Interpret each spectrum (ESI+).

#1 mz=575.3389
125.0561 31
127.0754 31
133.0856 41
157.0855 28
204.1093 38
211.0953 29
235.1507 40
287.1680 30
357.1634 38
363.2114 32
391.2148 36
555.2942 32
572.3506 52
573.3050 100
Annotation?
Fragments with one fitting formula: 127.0754 C7H11O2+. Formula: undetermined. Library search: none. It comes off at 4.5 min.

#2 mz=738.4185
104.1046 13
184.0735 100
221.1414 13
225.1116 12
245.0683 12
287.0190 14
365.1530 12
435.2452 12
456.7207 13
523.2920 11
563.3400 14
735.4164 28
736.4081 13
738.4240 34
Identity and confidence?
Formula: undetermined. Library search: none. It comes off at 4.3 min.

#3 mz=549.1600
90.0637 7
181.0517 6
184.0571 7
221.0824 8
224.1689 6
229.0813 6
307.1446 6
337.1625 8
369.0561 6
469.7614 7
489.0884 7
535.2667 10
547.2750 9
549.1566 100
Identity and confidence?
Tentative composition C24H30NaO13+. This ion alone may not settle the call. It comes off at 3.1 min.
